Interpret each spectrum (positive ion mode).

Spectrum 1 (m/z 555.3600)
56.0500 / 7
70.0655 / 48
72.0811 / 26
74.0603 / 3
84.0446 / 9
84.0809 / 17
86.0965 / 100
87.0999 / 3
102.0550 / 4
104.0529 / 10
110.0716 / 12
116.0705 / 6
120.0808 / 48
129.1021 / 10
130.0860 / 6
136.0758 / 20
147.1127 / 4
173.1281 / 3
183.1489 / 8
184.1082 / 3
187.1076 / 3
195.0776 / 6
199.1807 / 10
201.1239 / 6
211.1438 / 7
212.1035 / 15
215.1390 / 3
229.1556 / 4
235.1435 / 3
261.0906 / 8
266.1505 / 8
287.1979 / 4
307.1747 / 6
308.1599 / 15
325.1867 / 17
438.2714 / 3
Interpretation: Fragments with one fitting formula: 120.0808 C8H10N+, 116.0705 C5H10NO2+, 86.0965 C5H12N+, 84.0809 C5H10N+, 84.0446 C4H6NO+, 72.0811 C4H10N+, 70.0655 C4H8N+, 56.0500 C3H6N+. Possible markers: 120.0808 (phenylalanine immonium), 86.0965 (leucine or isoleucine immonium), 84.0809 (lysine or pipecolate immonium). No confident formula. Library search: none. RT = 2.7 min

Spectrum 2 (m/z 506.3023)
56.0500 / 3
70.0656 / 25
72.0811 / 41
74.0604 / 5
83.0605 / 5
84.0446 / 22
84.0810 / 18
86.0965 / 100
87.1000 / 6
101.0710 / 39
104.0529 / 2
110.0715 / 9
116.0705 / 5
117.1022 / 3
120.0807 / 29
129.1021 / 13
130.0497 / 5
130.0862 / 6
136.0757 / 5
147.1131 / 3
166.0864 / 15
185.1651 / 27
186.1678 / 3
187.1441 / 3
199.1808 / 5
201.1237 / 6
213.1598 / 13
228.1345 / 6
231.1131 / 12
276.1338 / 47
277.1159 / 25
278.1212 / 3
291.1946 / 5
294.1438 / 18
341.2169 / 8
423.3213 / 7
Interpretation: Fragments with one fitting formula: 120.0807 C8H10N+, 101.0710 C4H9N2O+, 86.0965 C5H12N+, 84.0810 C5H10N+, 84.0446 C4H6NO+, 83.0605 C4H7N2+, 74.0604 C3H8NO+, 72.0811 C4H10N+, 70.0656 C4H8N+. Possible markers: 120.0807 (phenylalanine immonium), 86.0965 (leucine or isoleucine immonium), 84.0810 (lysine or pipecolate immonium). No confident formula. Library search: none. RT = 2.5 min

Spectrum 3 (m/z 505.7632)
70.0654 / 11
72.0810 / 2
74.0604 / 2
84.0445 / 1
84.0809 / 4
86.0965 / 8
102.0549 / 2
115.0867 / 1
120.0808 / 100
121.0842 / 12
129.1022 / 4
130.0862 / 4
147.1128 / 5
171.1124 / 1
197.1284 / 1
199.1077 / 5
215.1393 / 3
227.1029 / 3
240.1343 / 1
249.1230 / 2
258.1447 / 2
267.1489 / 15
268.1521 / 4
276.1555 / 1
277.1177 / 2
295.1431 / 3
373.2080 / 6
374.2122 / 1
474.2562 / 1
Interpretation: Fragments with one fitting formula: 120.0808 C8H10N+, 86.0965 C5H12N+, 70.0654 C4H8N+. Possible markers: 120.0808 (phenylalanine immonium). No confident formula. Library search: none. RT = 2.6 min

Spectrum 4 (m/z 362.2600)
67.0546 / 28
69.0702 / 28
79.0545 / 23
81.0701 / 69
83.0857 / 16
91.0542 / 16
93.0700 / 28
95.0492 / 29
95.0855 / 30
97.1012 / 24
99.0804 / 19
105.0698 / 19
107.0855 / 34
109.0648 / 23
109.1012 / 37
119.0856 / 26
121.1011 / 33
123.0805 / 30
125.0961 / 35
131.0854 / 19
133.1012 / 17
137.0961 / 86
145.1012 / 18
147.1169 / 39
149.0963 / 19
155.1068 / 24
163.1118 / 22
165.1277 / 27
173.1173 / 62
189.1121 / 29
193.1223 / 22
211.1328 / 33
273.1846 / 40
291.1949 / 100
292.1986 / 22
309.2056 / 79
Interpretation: Fragments with one fitting formula: 147.1169 C11H15+, 145.1012 C11H13+, 133.1012 C10H13+, 131.0854 C10H11+, 121.1011 C9H13+, 119.0856 C9H11+, 109.1012 C8H13+, 107.0855 C8H11+, 105.0698 C8H9+, 97.1012 C7H13+, 95.0855 C7H11+, 93.0700 C7H9+, 91.0542 C7H7+, 83.0857 C6H11+, 81.0701 C6H9+, 79.0545 C6H7+, 69.0702 C5H9+, 67.0546 C5H7+. Possible markers: 91.0542 (benzyl or tropylium). No confident formula. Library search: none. RT = 2.9 min

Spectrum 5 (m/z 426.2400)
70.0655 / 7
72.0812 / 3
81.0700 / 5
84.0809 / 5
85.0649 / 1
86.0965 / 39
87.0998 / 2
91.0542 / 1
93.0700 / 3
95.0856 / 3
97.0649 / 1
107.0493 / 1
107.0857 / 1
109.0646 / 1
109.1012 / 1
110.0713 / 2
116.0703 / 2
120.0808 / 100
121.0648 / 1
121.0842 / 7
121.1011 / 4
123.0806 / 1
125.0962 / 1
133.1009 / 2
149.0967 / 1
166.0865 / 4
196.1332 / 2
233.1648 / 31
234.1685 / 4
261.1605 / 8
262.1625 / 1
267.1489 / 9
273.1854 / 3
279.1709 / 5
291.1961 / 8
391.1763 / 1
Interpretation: Tentatively Leu-Phe-Phe, CC(C)CC(N)C(=O)NC(Cc1ccccc1)C(=O)NC(Cc1ccccc1)C(=O)O or a related isomer (C24H31N3O4, [M+H]+). Likely class: Polypeptides. (p = 0.53). RT = 3.1 min.
Peak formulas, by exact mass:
- 70.0655 C4H8N+
- 81.0700 C6H9+
- 84.0809 C5H10N+
- 86.0965 C5H12N+
- 120.0808 C8H10N+
- 121.1011 C9H13+
- 166.0865 C9H12NO2+
- 233.1648 C14H21N2O+
- 261.1605 C15H21N2O2+
- 267.1489 C17H19N2O+
- 279.1709 C15H23N2O3+
- 291.1961 C18H27O3+
Possible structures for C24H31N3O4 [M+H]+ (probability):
- Phe-Leu-Phe, CC(C)CC(NC(=O)C(N)Cc1ccccc1)C(=O)NC(Cc1ccccc1)C(=O)O 0.25
- Leu-Phe-Phe, CC(C)CC(N)C(=O)NC(Cc1ccccc1)C(=O)NC(Cc1ccccc1)C(=O)O 0.14
- Phe-Phe-Leu, CC(C)CC(NC(=O)C(Cc1ccccc1)NC(=O)C(N)Cc1ccccc1)C(=O)O 0.04
- Phe-Ile-Phe, CCC(C)C(NC(=O)C(N)Cc1ccccc1)C(=O)NC(Cc1ccccc1)C(=O)O 0.03
- other 0.54

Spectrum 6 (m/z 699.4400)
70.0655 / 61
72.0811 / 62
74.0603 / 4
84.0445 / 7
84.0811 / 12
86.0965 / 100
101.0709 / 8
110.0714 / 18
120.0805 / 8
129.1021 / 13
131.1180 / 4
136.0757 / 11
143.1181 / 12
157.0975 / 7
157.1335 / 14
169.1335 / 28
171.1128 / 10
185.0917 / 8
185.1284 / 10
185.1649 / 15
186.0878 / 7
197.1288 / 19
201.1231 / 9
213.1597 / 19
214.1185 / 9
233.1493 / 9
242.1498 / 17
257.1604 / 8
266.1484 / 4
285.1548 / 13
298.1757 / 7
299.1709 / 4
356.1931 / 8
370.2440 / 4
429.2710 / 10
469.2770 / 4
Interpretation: Fragments with one fitting formula: 120.0805 C8H10N+, 101.0709 C4H9N2O+, 86.0965 C5H12N+, 84.0811 C5H10N+, 84.0445 C4H6NO+, 72.0811 C4H10N+, 70.0655 C4H8N+. Possible markers: 86.0965 (leucine or isoleucine immonium), 70.0655 (proline immonium). No confident formula. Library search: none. RT = 2.7 min

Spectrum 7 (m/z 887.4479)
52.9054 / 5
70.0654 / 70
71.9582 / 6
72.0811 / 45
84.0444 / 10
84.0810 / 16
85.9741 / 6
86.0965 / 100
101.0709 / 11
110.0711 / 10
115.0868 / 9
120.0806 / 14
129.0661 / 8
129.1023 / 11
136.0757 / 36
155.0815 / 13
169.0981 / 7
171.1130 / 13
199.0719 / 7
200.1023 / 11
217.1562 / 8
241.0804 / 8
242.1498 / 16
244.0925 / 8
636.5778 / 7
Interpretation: Fragments with one fitting formula: 120.0806 C8H10N+, 115.0868 C5H11N2O+, 101.0709 C4H9N2O+, 86.0965 C5H12N+, 84.0810 C5H10N+, 84.0444 C4H6NO+, 72.0811 C4H10N+, 70.0654 C4H8N+. Possible markers: 86.0965 (leucine or isoleucine immonium), 84.0810 (lysine or pipecolate immonium), 70.0654 (proline immonium). No confident formula. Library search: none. RT = 2.9 min

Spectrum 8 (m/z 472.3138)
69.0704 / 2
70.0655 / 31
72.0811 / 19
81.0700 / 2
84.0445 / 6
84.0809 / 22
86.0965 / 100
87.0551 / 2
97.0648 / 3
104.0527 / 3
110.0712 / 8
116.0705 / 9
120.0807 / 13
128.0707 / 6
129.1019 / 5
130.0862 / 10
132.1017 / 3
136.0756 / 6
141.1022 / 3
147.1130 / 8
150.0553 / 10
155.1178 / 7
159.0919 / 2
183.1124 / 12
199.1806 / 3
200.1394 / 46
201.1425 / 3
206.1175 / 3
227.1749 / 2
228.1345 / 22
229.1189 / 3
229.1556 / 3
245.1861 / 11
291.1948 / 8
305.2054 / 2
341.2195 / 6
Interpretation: Likely formula C22H41N5O6 ([M+H]+, ion C22H42N5O6+). (p = 0.89). RT = 2.8 min.
Peak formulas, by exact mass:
- 70.0655 C4H8N+
- 72.0811 C4H10N+
- 84.0445 C4H6NO+
- 84.0809 C5H10N+
- 86.0965 C5H12N+
- 110.0712 C5H8N3+
- 116.0705 C5H10NO2+
- 120.0807 C8H10N+
- 128.0707 C6H10NO2+
- 129.1019 C6H13N2O+
- 130.0862 C6H12NO2+
- 136.0756 C8H10NO+
- 147.1130 C6H15N2O2+
- 150.0553 C8H8NO2+
- 155.1178 C8H15N2O+
- 183.1124 C9H15N2O2+
- 200.1394 C9H18N3O2+
- 228.1345 C10H18N3O3+
- 245.1861 C12H25N2O3+
- 291.1948 C18H27O3+
- 341.2195 C16H29N4O4+

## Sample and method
Species: Mus musculus
Instrument: Q Exactive
Study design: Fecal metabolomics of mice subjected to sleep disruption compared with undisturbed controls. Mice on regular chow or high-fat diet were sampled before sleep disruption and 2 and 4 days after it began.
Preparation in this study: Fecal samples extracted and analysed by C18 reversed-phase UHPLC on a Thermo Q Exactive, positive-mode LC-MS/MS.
Latitude and longitude as deposited: 42.06 N, 87.67 W
Medium: regular chow diet
Material: feces
Treatment: sleep disruption
Method: C18 RP UHPLC, Q Exactive, positive mode
Time: day 2 of sleep disruption
Strain: C57BL/6N
Project: ONR MouseStudy
